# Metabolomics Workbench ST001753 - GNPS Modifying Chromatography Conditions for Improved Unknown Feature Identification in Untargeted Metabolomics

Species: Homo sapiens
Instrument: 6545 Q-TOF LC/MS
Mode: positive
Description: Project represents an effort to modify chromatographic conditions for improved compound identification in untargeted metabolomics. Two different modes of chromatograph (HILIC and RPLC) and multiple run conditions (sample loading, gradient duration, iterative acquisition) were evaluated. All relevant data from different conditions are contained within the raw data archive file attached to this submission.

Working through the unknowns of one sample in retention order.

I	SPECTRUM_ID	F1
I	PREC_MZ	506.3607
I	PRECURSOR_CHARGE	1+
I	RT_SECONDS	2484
• 72.0799 → 2 (C4H10N+)
• 86.0964 → 6 (C5H12N+)
• 95.0854 → 2 (C7H11+)
• 99.0773 → 2
• 104.1064 → 32 (C5H14NO+)
• 105.1107 → 4
• 111.1154 → 1 (C8H15+)
• 120.9631 → 2
• 123.1181 → 1
• 124.9991 → 4 (C2H6O4P+)
• 161.0948 → 3 (C11H13O+)
• 166.0608 → 2
• 181.0271 → 4
• 184.0735 → 4 (C5H15NO4P+)
• 191.1006 → 3
• 209.1185 → 1
• 211.1357 → 3
• 220.9309 → 1
• 227.1250 → 22
• 240.0987 → 4 (C8H19NO5P+)
• 241.1543 → 2 (C10H26O4P+)
• 255.1544 → 1
• 257.1861 → 3
• 283.1825 → 1
• 287.1544 → 2
• 319.2187 → 1
• 339.2521 → 1
• 353.2648 → 1
• 363.2616 → 1
• 441.9666 → 1
• 442.2123 → 2
• 447.3426 → 2
• 455.0535 → 1
• 462.2684 → 2
• 470.3266 → 1
• 506.3586 → 100 (C26H53NO6P+ (precursor))
Assignment: A weak lead: LPC O-18:2, C26H52NO6P, [M+H]+.

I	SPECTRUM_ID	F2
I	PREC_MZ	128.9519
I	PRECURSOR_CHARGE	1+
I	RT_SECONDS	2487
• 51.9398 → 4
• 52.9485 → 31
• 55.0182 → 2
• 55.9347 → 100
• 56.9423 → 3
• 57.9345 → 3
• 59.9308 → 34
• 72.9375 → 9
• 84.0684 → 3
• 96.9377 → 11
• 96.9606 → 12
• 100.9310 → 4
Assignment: Likely inorganic or metal-containing ion.

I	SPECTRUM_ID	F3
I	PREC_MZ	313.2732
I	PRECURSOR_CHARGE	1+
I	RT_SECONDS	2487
• 41.0382 → 7 (C3H5+)
• 43.0545 → 34 (C3H7+)
• 45.0345 → 18 (C2H5O+)
• 55.0537 → 20 (C4H7+)
• 57.0352 → 8
• 57.0702 → 48 (C4H9+)
• 67.0552 → 26 (C5H7+)
• 69.0699 → 20 (C5H9+)
• 71.0854 → 100 (C5H11+)
• 81.0705 → 44 (C6H9+)
• 83.0862 → 32 (C6H11+)
• 85.1006 → 66 (C6H13+)
• 89.0597 → 11
• 91.0541 → 45 (C7H7+)
• 93.0716 → 7
• 97.1017 → 16 (C7H13+)
• 109.0993 → 19
• 113.0956 → 9 (C7H13O+)
• 121.0944 → 7
• 123.1141 → 25
• 135.1159 → 7 (C10H15+)
• 137.1302 → 7
• 145.0968 → 9
• 146.9130 → 10
• 147.1186 → 9
• 149.0230 → 58
• 155.1443 → 7
• 159.1085 → 15
• 166.8869 → 6
• 176.9890 → 14
• 185.1299 → 11
• 188.1652 → 8
• 212.0674 → 7
• 239.2345 → 8
• 289.9996 → 8
• 295.1303 → 6
Assignment: Composition C19H37O3+; not identified further.

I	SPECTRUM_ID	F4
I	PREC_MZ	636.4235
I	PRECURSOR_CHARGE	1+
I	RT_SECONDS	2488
• 86.0976 → 3
• 184.0729 → 100 (C5H15NO4P+)
• 525.1799 → 2
• 581.2421 → 11
• 636.4238 → 47 (C32H63NO9P+ (precursor))
Assignment: Likely formula C32H62NO9P ([M+H]+, ion C32H63NO9P+).

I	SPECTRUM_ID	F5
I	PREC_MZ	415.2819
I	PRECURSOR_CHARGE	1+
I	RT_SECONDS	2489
• 43.0548 → 6 (C3H7+)
• 57.0706 → 8 (C4H9+)
• 80.0482 → 4
• 81.0693 → 4 (C6H9+)
• 83.0854 → 6 (C6H11+)
• 87.0791 → 6 (C5H11O+)
• 91.0562 → 6
• 119.0843 → 28
• 120.0878 → 3
• 123.0788 → 8 (C6H12NaO+)
• 137.0934 → 6 (C7H14NaO+)
• 147.0624 → 6
• 151.0759 → 3 (C9H11O2+)
• 165.1283 → 4 (C11H17O+)
• 177.1229 → 7
• 185.1558 → 6
• 204.0514 → 9
• 246.1537 → 7
• 277.2113 → 4 (C16H30NaO2+)
• 282.2225 → 4
• 285.2592 → 8 (C21H33+)
• 291.2139 → 4
• 295.1917 → 20 (C17H27O4+)
• 336.1583 → 6
• 339.8265 → 6
• 342.2751 → 9
• 365.8097 → 7
• 369.3462 → 6
• 369.7791 → 8
• 371.2894 → 4 (C23H40NaO2+ (loss of CO2))
• 383.2864 → 8
• 387.3200 → 4
• 395.0499 → 4
• 397.2132 → 5
• 397.3437 → 6
• 415.2788 → 100 (C24H40NaO4+ (precursor))
Assignment: Tentative composition C24H40NaO4+.

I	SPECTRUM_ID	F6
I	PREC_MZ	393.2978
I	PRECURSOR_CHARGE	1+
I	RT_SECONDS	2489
• 69.0696 → 42 (C5H9+)
• 83.0849 → 24 (C6H11+)
• 91.0572 → 32
• 98.9852 → 22
• 99.0807 → 61 (C6H11O+)
• 109.1003 → 28 (C8H13+)
• 111.0826 → 19
• 116.0693 → 20
• 121.0999 → 22 (C9H13+)
• 135.1148 → 29
• 145.0990 → 19
• 151.1097 → 39
• 161.1303 → 16
• 175.1474 → 20 (C13H19+)
• 176.1486 → 15
• 187.1458 → 32
• 201.1627 → 17 (C15H21+)
• 207.2097 → 24 (C15H27+)
• 219.2105 → 35 (C16H27+)
• 220.1391 → 20
• 231.2136 → 28
• 235.1637 → 32
• 255.1773 → 22
• 277.2147 → 37 (C18H29O2+)
• 289.2515 → 18 (C20H33O+)
• 291.2260 → 29
• 297.2547 → 30
• 315.2677 → 15 (C22H35O+ (loss of C2H6O3))
• 330.2885 → 28
• 331.2601 → 22 (C22H35O2+ (loss of C2H6O2))
• 333.2781 → 67 (C22H37O2+ (loss of C2H4O2))
• 347.2881 → 33
• 349.3105 → 38 (C23H41O2+ (loss of CO2))
• 352.1240 → 22
• 357.2769 → 100 (C24H37O2+ (loss of 2 H2O))
• 375.2879 → 39 (C24H39O3+ (loss of H2O))
Assignment: Tentative composition C24H41O4+.

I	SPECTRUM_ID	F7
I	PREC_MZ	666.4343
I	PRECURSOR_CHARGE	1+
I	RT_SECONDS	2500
• 184.0729 → 100 (C5H15NO4P+)
• 666.4320 → 82 (C33H65NO10P+ (precursor))
Assignment: Likely the lipid PC 25:1;O2 (C33H64NO10P, [M+H]+).

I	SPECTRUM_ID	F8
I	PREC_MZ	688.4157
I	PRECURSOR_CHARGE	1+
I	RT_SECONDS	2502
• 86.0985 → 10
• 146.9838 → 1 (C4H4O4P+)
• 147.0678 → 5
• 174.0273 → 3
• 184.0711 → 4
• 186.9369 → 2
• 328.1804 → 2
• 376.3181 → 1
• 485.2545 → 1
• 497.1004 → 1
• 505.3482 → 8
• 582.2084 → 2
• 585.2753 → 2
• 602.1740 → 4
• 610.0109 → 1
• 610.1327 → 1
• 610.7419 → 3
• 620.3697 → 3
• 621.8520 → 1
• 629.1000 → 1
• 629.2600 → 1
• 629.3435 → 20 (C30H55NaO10P+ (loss of C3H9N))
• 630.2050 → 2
• 636.4636 → 2
• 636.5949 → 1
• 642.1693 → 1
• 688.4123 → 100 (C33H64NNaO10P+ (precursor))
Assignment: Likely the lipid PC 25:1;O2 (C33H64NO10P, [M+Na]+).

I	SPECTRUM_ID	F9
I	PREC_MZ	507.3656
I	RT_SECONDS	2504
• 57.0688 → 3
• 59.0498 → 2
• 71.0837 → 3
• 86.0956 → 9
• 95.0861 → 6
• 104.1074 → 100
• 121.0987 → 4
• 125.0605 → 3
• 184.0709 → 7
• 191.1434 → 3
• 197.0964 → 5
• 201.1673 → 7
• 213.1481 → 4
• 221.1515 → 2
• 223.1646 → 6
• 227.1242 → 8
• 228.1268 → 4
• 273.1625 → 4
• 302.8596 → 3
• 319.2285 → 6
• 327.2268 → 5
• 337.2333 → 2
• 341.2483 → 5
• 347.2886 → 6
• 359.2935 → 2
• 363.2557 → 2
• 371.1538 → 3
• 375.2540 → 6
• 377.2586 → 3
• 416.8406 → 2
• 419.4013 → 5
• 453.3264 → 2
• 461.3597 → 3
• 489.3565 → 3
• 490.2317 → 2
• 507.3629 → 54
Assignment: By mass alone: 104.1074 C5H14NO+, 95.0861 C7H11+, 86.0956 C5H12N+. Commonly read as 104.1074 (choline), though other structures fit.

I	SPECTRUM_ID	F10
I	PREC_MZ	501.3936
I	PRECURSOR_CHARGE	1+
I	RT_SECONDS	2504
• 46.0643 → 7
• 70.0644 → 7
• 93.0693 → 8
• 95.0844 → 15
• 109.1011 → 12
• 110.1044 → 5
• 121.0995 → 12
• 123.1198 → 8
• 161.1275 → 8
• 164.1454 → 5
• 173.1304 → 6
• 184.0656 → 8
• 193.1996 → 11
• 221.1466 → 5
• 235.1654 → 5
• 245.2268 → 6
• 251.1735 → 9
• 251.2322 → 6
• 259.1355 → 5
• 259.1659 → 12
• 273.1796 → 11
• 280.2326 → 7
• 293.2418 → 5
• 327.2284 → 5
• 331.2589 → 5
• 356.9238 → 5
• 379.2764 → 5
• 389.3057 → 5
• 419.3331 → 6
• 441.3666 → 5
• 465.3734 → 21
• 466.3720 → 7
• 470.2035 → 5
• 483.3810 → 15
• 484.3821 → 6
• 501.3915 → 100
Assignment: Neutral losses: H2O to 483.3810, 2 H2O to 465.3734. By mass alone: 109.1011 C8H13+, 70.0644 C4H8N+, 46.0643 C2H8N+. Commonly read as 70.0644 (proline immonium), though other structures fit.

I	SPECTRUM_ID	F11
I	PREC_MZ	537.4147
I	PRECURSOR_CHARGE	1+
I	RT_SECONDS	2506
• 91.0543 → 14 (C7H7+)
• 95.0850 → 43 (C7H11+)
• 99.0811 → 18 (C6H11O+)
• 104.1084 → 24
• 107.0841 → 13 (C8H11+)
• 109.0986 → 22
• 111.1162 → 13 (C8H15+)
• 123.0809 → 16 (C8H11O+)
• 129.0525 → 25
• 147.1166 → 14 (C11H15+)
• 149.1329 → 13 (C11H17+)
• 163.1480 → 14 (C12H19+)
• 171.0978 → 12
• 201.1666 → 13
• 205.1566 → 21
• 209.1507 → 15
• 223.1662 → 21
• 231.1321 → 13
• 277.2139 → 21 (C18H29O2+)
• 279.2309 → 79 (C18H31O2+)
• 283.2005 → 15
• 289.2144 → 20 (C19H29O2+)
• 291.2276 → 18
• 293.2467 → 58 (C19H33O2+)
• 305.2483 → 16 (C20H33O2+)
• 377.2649 → 14
• 389.2625 → 15
• 389.3405 → 100 (C26H45O2+)
• 390.3430 → 20
• 405.2993 → 22 (C25H41O4+)
• 419.3546 → 14 (C27H47O3+)
• 455.3848 → 14 (C31H51O2+ (loss of CH6O4))
• 465.3713 → 13 (C32H49O2+ (loss of H8O4))
• 483.3827 → 35 (C32H51O3+ (loss of 3 H2O))
• 501.3900 → 72 (C32H53O4+ (loss of 2 H2O))
• 519.4014 → 45 (C32H55O5+ (loss of H2O))
Assignment: Tentative composition C32H57O6+.

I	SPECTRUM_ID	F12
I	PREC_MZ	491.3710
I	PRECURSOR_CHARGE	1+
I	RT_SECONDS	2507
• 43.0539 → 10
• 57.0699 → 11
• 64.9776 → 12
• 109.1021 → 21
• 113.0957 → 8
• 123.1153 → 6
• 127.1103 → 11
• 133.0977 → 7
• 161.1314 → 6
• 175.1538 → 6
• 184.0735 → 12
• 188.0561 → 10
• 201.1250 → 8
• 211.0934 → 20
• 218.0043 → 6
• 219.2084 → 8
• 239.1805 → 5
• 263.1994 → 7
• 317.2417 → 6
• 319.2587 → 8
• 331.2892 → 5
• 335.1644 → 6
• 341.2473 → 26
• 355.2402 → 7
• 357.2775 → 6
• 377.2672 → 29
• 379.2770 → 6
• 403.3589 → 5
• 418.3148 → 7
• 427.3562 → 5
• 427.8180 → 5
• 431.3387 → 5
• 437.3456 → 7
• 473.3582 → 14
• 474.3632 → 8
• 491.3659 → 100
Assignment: Neutral losses: H2O to 473.3582, CH2O2 + H2O to 427.3562. By mass alone: 109.1021 C8H13+, 57.0699 C4H9+, 43.0539 C3H7+.

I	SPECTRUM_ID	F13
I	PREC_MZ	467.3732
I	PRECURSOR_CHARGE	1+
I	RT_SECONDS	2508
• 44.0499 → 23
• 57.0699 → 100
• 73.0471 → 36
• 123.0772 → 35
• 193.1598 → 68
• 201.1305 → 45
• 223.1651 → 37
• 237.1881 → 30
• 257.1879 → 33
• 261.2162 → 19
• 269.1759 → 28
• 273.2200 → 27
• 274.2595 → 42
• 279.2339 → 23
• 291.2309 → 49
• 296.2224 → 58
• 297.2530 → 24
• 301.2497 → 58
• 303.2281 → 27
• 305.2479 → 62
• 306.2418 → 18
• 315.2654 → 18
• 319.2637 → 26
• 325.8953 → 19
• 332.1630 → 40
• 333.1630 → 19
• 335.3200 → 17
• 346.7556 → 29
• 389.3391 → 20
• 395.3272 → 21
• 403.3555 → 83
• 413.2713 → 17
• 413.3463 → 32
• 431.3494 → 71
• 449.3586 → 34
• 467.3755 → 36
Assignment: Tentative composition C28H51O5+.

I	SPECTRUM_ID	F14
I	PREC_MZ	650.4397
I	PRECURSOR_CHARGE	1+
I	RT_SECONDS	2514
• 184.0729 → 100 (C5H15NO4P+)
• 650.4381 → 70 (C33H65NO9P+ (precursor))
Assignment: A weak lead: PC 25:1;O, C33H64NO9P, [M+H]+.

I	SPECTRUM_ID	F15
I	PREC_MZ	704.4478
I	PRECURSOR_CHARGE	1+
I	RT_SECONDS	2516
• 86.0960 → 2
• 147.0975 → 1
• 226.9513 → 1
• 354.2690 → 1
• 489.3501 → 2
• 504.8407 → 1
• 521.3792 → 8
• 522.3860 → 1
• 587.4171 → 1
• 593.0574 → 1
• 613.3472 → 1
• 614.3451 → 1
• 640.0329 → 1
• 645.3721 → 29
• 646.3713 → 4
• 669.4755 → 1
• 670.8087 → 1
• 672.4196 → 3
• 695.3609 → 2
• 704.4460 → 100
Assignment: Neutral losses: CH4O to 672.4196, C3H9N to 645.3721. By mass alone: 86.0960 C5H12N+.

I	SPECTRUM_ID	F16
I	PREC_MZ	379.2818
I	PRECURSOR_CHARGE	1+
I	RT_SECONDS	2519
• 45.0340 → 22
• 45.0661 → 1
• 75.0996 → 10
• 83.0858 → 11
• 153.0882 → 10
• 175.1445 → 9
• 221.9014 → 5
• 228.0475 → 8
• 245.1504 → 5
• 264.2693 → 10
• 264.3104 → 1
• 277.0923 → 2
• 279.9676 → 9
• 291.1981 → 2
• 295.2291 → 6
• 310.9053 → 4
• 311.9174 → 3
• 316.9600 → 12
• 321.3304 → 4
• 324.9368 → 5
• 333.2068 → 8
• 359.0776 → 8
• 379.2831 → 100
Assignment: By mass alone: 83.0858 C6H11+, 45.0340 C2H5O+.
